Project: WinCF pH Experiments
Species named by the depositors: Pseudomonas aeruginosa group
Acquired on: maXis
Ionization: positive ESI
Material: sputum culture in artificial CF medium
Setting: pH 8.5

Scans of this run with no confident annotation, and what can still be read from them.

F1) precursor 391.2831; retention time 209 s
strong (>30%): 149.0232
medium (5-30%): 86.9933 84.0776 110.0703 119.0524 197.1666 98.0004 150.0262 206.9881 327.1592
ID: Best ion formula, uncertain: C24H39O4+. Some main peaks are unassigned, so the spectrum may be mixed.

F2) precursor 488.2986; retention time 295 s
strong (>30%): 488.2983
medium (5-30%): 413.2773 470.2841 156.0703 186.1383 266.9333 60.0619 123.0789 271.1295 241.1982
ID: Best ion formula, uncertain: C26H43NNaO6+. A better scan would help confirm this.

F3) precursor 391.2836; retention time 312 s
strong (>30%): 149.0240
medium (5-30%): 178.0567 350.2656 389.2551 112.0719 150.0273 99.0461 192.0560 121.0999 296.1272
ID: The ion is C24H39O4+.

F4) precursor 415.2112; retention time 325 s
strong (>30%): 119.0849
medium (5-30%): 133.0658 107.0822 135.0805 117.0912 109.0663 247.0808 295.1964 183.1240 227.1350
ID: Best ion formula, uncertain: C22H32NaO6+.

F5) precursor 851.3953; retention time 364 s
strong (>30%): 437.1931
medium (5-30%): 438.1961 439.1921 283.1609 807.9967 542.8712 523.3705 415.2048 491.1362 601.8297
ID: Best ion formula, uncertain: C48H60NaO12+. A better scan would help confirm this. Confidence 0.72.
Peaks:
491.1362 C27H23O9+

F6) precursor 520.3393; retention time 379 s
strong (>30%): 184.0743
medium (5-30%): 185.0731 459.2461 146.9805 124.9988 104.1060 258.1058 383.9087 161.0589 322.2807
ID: Tentatively the lipid LPC 18:2 (C26H50NO7P, [M+H]+). Confidence 0.57.
Peaks:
161.0589 C10H9O2+
124.9988 C2H6O4P+
104.1060 C5H14NO+

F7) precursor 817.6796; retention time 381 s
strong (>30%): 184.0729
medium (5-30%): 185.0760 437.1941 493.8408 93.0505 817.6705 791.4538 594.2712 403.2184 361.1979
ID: Tentatively the lipid PC O-38:2 (C46H90NO7P, [M+NH4]+). Confidence 0.57.

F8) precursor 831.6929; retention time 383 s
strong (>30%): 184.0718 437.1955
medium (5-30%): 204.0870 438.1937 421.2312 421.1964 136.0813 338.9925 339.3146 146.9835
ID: Best ion formula, uncertain: C47H96N2O7P+. A better scan would help confirm this.
